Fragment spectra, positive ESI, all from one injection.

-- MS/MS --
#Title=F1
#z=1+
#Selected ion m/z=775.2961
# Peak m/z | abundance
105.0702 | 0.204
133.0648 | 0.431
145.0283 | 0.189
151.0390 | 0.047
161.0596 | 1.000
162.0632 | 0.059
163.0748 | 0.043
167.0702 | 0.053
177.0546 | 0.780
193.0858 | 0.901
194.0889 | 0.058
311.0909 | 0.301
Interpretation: Low-mass fragments fit 133.0648 C9H9O+, 105.0702 C8H9+. Eluted at 5.1 min.

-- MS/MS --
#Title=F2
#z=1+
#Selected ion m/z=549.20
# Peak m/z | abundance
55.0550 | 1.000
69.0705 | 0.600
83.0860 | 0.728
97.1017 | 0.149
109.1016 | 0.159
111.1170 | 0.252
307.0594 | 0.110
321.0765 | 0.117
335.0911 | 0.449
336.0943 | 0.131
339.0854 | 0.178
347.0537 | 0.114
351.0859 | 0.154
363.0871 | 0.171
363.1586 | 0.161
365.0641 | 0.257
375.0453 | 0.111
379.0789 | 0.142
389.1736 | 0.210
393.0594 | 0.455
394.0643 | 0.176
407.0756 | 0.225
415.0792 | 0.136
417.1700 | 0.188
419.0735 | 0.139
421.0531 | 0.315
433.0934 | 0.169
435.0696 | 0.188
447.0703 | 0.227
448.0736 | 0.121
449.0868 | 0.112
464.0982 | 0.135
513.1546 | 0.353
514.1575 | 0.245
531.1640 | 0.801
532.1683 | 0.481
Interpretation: Low-mass fragments fit 111.1170 C8H15+, 109.1016 C8H13+, 97.1017 C7H13+, 83.0860 C6H11+, 69.0705 C5H9+. Eluted at 5.4 min.

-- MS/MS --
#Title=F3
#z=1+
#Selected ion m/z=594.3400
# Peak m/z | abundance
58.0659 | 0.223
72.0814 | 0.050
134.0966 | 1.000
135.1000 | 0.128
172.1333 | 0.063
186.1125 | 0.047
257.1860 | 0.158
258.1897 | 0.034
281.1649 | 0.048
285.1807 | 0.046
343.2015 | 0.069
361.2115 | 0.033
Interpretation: Low-mass fragments fit 172.1333 C9H18NO2+, 134.0966 C9H12N+, 72.0814 C4H10N+. Eluted at 5.1 min.

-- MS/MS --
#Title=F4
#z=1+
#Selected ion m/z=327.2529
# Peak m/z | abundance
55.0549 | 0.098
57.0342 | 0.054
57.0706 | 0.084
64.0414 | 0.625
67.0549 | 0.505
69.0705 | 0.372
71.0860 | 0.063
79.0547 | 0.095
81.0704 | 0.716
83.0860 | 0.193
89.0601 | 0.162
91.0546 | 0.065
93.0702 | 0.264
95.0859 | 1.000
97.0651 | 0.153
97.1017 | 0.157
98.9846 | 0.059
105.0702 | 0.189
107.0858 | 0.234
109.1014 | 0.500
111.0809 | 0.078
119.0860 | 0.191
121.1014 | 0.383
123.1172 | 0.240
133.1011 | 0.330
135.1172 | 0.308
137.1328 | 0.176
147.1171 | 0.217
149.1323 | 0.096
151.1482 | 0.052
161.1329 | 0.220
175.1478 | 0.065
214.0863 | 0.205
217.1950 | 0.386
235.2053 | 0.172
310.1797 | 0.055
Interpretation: Low-mass fragments fit 151.1482 C11H19+, 137.1328 C10H17+, 135.1172 C10H15+, 123.1172 C9H15+, 121.1014 C9H13+, 119.0860 C9H11+, 111.0809 C7H11O+, 109.1014 C8H13+, 107.0858 C8H11+, 105.0702 C8H9+, 97.1017 C7H13+, 97.0651 C6H9O+, 95.0859 C7H11+, 93.0702 C7H9+, 91.0546 C7H7+, 89.0601 C4H9O2+, 83.0860 C6H11+, 81.0704 C6H9+, 79.0547 C6H7+, 71.0860 C5H11+, 69.0705 C5H9+, 55.0549 C4H7+. Possible markers: 89.0601 (polyethylene glycol unit). Eluted at 5.0 min.

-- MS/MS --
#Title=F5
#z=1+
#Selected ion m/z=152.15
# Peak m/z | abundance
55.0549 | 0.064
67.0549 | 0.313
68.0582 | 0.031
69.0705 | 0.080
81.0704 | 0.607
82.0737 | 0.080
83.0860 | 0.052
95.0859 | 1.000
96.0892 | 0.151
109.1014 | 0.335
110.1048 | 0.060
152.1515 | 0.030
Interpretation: No annotation. Eluted at 5.3 min.

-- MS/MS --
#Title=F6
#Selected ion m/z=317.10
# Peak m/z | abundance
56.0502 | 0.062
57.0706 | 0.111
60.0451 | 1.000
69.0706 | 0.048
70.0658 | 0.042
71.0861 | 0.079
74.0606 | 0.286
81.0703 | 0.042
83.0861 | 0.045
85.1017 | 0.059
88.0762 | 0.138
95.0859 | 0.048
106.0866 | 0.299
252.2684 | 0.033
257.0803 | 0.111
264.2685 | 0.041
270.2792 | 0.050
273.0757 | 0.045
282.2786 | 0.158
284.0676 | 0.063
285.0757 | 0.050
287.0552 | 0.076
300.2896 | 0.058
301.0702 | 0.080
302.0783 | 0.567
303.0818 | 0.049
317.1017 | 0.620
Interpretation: Low-mass fragments fit 106.0866 C4H12NO2+, 88.0762 C4H10NO+, 85.1017 C6H13+, 74.0606 C3H8NO+, 71.0861 C5H11+. Eluted at 5.1 min.

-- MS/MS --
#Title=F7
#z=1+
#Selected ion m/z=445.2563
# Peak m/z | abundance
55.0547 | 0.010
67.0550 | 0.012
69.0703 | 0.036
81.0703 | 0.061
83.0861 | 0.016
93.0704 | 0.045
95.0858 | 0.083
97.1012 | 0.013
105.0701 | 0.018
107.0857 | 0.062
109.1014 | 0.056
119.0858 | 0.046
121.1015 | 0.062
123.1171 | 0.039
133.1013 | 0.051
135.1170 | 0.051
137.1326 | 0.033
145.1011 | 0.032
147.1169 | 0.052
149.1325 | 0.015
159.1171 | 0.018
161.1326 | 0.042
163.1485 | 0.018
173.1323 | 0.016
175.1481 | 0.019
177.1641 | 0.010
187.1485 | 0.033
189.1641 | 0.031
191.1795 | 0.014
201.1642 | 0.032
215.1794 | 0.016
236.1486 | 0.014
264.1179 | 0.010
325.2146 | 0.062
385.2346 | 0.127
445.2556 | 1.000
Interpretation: Low-mass fragments fit 173.1323 C13H17+, 163.1485 C12H19+, 161.1326 C12H17+, 159.1171 C12H15+, 149.1325 C11H17+, 147.1169 C11H15+, 145.1011 C11H13+, 137.1326 C10H17+, 135.1170 C10H15+, 133.1013 C10H13+, 123.1171 C9H15+, 121.1015 C9H13+, 119.0858 C9H11+, 109.1014 C8H13+, 107.0857 C8H11+, 105.0701 C8H9+, 97.1012 C7H13+, 95.0858 C7H11+, 93.0704 C7H9+, 83.0861 C6H11+, 81.0703 C6H9+, 69.0703 C5H9+, 55.0547 C4H7+. Eluted at 5.1 min.

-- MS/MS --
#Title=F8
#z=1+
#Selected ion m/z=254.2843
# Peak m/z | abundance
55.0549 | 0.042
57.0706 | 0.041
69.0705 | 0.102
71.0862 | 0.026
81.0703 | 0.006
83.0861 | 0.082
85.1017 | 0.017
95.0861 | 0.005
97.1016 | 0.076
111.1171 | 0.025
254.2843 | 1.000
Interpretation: Low-mass fragments fit 111.1171 C8H15+, 97.1016 C7H13+, 85.1017 C6H13+, 83.0861 C6H11+, 71.0862 C5H11+, 69.0705 C5H9+. Eluted at 5.0 min.

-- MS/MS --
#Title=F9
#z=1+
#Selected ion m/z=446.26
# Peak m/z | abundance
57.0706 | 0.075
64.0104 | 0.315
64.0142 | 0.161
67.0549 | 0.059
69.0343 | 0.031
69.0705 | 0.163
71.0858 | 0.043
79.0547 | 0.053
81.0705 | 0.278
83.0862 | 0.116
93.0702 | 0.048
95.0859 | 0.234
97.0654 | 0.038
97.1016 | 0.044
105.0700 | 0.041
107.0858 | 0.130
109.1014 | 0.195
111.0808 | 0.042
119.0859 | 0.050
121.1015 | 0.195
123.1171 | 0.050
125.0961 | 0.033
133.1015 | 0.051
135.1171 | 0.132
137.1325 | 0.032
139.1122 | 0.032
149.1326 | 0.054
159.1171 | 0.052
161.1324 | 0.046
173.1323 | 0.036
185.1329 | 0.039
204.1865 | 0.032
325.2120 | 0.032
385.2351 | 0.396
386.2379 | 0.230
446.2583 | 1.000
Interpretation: Ion C24H38NaO6+, likely [M+Na]+ of C24H38O6; structure open. What was isolated is the M+1 isotope of that ion. Eluted at 5.2 min.

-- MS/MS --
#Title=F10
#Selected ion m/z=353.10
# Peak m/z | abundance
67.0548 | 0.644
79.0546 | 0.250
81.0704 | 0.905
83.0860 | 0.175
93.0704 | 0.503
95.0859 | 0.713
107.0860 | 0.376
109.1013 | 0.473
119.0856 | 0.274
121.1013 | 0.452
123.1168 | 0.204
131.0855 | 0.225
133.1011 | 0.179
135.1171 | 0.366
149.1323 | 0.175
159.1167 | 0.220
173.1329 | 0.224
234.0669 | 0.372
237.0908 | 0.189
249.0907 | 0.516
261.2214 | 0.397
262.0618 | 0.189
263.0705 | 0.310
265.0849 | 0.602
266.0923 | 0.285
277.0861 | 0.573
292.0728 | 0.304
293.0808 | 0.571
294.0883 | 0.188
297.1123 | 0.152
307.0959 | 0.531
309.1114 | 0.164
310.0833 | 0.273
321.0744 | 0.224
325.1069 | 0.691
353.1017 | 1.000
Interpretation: Low-mass fragments fit 159.1167 C12H15+, 135.1171 C10H15+, 133.1011 C10H13+, 131.0855 C10H11+, 123.1168 C9H15+, 121.1013 C9H13+, 119.0856 C9H11+, 109.1013 C8H13+, 107.0860 C8H11+, 95.0859 C7H11+, 93.0704 C7H9+, 83.0860 C6H11+, 81.0704 C6H9+, 79.0546 C6H7+, 67.0548 C5H7+. Eluted at 5.3 min.

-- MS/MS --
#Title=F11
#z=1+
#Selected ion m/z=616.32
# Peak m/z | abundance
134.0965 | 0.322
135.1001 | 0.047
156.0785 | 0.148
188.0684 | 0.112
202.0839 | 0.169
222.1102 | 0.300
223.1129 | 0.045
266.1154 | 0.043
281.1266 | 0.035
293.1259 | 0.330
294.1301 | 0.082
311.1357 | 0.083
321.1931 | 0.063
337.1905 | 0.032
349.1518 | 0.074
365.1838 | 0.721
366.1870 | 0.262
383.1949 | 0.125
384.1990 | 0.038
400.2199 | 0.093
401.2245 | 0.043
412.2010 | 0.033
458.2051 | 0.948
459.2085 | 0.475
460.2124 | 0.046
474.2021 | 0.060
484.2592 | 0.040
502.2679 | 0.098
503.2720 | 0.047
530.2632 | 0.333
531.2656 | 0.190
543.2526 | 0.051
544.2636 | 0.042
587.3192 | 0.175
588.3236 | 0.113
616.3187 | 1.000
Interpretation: Ion C33H44N4NaO6+, likely [M+Na]+ of C33H44N4O6; structure open. What was isolated is the M+1 isotope of that ion. Eluted at 5.1 min.

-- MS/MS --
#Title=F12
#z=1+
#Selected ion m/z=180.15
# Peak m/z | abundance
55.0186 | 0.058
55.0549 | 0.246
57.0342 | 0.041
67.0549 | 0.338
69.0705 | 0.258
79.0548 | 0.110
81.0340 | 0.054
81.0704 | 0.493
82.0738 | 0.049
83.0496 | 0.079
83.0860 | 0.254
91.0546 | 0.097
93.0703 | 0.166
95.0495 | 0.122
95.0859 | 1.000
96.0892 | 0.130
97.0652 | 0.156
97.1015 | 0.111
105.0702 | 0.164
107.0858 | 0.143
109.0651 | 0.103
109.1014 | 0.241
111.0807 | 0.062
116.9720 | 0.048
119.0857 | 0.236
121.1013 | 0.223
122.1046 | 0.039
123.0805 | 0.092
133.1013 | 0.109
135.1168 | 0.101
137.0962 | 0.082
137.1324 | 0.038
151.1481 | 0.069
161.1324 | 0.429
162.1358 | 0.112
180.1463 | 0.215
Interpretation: Low-mass fragments fit 151.1481 C11H19+, 137.0962 C9H13O+, 135.1168 C10H15+, 133.1013 C10H13+, 123.0805 C8H11O+, 121.1013 C9H13+, 119.0857 C9H11+, 111.0807 C7H11O+, 109.1014 C8H13+, 109.0651 C7H9O+, 107.0858 C8H11+, 105.0702 C8H9+, 97.1015 C7H13+, 95.0859 C7H11+, 93.0703 C7H9+, 91.0546 C7H7+, 83.0860 C6H11+, 81.0704 C6H9+, 79.0548 C6H7+, 69.0705 C5H9+, 67.0549 C5H7+. Eluted at 5.3 min.

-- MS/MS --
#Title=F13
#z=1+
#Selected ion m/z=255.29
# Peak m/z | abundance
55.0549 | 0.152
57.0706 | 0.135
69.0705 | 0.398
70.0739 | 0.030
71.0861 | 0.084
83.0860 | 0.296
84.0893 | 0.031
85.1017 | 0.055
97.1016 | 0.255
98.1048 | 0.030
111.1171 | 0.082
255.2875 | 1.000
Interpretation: Not annotated. Eluted at 5.1 min.

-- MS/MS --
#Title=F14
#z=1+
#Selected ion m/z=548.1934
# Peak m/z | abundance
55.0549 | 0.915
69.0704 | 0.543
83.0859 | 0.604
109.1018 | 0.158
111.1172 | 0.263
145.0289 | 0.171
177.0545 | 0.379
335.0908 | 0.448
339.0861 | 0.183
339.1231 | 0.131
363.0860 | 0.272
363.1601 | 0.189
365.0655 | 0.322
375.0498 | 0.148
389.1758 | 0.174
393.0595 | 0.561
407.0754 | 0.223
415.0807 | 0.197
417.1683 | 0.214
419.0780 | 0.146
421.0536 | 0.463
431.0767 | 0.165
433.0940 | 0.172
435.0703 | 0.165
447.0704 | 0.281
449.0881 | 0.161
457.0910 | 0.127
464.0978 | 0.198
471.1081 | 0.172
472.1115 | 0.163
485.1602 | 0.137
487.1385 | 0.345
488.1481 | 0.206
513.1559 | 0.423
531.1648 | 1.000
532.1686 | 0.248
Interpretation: Low-mass fragments fit 111.1172 C8H15+, 109.1018 C8H13+, 83.0859 C6H11+, 69.0704 C5H9+. Eluted at 5.3 min.

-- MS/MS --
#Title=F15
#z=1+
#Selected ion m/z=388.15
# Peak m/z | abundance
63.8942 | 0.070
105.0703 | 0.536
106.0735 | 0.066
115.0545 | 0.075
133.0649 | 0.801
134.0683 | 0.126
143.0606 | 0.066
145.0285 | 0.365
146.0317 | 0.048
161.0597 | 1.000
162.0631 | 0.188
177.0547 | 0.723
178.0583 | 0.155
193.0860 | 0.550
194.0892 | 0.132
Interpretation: Low-mass fragments fit 143.0606 C9H7N2+, 115.0545 C9H7+, 105.0703 C8H9+. Eluted at 5.1 min.

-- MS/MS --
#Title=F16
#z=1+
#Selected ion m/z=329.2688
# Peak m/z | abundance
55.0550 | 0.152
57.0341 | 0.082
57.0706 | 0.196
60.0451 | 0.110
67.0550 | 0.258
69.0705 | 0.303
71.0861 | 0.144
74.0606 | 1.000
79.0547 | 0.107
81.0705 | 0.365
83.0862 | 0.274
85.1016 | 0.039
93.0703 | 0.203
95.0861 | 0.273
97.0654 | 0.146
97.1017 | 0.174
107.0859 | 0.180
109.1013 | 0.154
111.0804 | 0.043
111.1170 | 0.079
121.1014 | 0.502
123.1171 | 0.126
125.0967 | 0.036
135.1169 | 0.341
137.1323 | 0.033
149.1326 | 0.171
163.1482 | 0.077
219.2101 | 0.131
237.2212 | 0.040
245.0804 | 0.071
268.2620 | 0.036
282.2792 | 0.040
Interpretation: Low-mass fragments fit 123.1171 C9H15+, 121.1014 C9H13+, 111.1170 C8H15+, 109.1013 C8H13+, 107.0859 C8H11+, 97.1017 C7H13+, 97.0654 C6H9O+, 95.0861 C7H11+, 93.0703 C7H9+, 83.0862 C6H11+, 81.0705 C6H9+, 79.0547 C6H7+, 74.0606 C3H8NO+, 71.0861 C5H11+, 69.0705 C5H9+, 60.0451 C2H6NO+, 57.0341 C3H5O+. Eluted at 5.4 min.

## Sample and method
Source: Euphorbiaceae
Acquired on: Q-Exactive Plus
Preparation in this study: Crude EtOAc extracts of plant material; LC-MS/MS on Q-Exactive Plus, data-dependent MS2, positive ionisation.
Material: plant crude extract
Setting: New Caledonia
Method: Q-Exactive Plus, ddMS2, positive mode
Extract: ethyl acetate
Title: New Caledonian Euphorbiaceae part2
Accession: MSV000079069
